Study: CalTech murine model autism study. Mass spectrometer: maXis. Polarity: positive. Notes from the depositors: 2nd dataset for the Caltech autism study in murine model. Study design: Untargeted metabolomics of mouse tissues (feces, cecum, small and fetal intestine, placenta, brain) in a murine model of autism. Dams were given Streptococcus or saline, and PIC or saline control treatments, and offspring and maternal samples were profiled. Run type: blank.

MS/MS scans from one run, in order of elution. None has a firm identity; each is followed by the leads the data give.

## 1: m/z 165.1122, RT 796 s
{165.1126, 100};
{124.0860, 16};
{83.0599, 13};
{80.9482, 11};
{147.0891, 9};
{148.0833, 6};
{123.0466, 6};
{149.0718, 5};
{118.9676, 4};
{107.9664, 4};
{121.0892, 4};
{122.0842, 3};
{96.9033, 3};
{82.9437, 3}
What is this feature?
Tentative composition C8H13N4+. A better scan would help confirm this.

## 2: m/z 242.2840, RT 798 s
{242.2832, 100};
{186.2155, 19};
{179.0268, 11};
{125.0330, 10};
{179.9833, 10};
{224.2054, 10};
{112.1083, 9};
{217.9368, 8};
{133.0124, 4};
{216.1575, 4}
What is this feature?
Tentative composition C16H36N+.

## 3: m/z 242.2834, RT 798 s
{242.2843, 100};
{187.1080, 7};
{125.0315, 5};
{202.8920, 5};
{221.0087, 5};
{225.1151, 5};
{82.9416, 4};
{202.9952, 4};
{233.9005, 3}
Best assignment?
Tentative composition C16H36N+.

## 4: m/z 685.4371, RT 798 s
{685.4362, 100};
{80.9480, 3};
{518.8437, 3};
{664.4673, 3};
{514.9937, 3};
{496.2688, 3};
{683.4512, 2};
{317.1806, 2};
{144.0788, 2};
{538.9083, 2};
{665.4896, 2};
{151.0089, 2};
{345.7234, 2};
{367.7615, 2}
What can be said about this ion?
Composition C42H63NaO4P+; not identified further. This ion alone may not settle the call.

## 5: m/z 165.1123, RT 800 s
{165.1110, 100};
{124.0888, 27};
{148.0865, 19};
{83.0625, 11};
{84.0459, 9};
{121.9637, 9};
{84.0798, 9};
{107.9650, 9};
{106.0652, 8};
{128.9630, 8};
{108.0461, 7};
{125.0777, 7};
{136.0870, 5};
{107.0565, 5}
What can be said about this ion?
Mass differences fit NH3 to 148.0865.

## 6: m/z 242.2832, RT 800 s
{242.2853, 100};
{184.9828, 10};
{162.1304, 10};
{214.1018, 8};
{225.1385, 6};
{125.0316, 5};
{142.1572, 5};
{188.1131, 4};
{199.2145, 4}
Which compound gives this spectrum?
Tentative composition C16H36N+.

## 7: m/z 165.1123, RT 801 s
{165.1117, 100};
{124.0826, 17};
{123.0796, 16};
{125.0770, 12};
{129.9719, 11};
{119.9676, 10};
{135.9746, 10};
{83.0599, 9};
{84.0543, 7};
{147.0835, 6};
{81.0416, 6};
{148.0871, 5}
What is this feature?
Tentative composition C8H13N4+. A better scan would help confirm this.

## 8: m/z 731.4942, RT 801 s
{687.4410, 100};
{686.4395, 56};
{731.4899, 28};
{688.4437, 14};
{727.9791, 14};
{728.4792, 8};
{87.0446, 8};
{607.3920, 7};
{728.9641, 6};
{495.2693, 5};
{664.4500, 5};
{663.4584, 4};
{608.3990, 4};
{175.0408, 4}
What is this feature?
Mass differences fit C2H7N to 686.4395.

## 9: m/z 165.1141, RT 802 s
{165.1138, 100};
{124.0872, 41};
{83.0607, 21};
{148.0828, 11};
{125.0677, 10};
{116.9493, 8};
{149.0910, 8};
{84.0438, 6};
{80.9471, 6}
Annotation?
The ion at 83.0607 would be the monomer if this is a proton-bound dimer. Tentative formulas, best first: C8H13N4+ 0.10.

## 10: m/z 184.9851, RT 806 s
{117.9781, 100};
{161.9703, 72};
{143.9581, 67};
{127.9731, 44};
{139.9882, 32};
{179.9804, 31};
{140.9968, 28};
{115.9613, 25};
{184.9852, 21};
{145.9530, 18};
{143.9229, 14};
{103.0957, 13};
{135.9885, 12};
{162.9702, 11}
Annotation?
Likely inorganic or metal-containing ion. (p = 0.80)

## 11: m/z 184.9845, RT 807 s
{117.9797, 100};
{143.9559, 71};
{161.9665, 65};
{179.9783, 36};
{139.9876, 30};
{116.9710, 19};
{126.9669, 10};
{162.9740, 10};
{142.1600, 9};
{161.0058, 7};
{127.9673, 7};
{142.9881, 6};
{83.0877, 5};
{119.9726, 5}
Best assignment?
Likely inorganic or metal-containing ion. (p = 0.80)

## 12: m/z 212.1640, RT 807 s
{130.0866, 100} C6H12NO2+;
{212.1649, 53} C12H22NO2+ precursor;
{153.1645, 15} C11H21+;
{82.9437, 12};
{97.1021, 12} C7H13+;
{131.0269, 10};
{131.9284, 9};
{127.0618, 8};
{128.1445, 8};
{86.0948, 8};
{145.0428, 7};
{172.0854, 7};
{170.1850, 6};
{191.9647, 5}
Identity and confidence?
Composition C12H22NO2+; not identified further. A better scan would help confirm this. (p = 0.97).
Candidates for C12H21NO2 [M+H]+, with the chance of each: 1-cyclohexylpiperidine-2-carboxylic acid, O=C(O)C1CCCCN1C1CCCCC1, p=0.22; 1-(cyclohexylamino)cyclopentane-1-carboxylic acid, O=C(O)C1(NC2CCCCC2)CCCC1, p=0.18; cyclohexyl piperidine-2-carboxylate, O=C(OC1CCCCC1)C1CCCCN1, p=0.04; not listed, p=0.56

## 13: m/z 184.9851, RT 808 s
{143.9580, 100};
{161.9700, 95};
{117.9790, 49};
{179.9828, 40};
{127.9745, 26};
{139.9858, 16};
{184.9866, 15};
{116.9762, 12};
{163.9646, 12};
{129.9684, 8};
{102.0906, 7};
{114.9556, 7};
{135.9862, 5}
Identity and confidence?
Likely inorganic or metal-containing ion. (p = 0.80)

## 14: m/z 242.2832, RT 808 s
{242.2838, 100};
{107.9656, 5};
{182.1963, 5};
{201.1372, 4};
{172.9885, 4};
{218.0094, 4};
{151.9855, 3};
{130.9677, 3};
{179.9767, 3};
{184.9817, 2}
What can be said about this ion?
Tentative composition C16H36N+.

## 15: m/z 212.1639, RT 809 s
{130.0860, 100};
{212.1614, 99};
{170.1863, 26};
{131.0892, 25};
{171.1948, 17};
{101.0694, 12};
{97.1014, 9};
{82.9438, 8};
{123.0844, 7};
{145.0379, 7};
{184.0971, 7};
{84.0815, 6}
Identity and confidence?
Tentative formulas, best first: C12H22NO2+ 0.24.
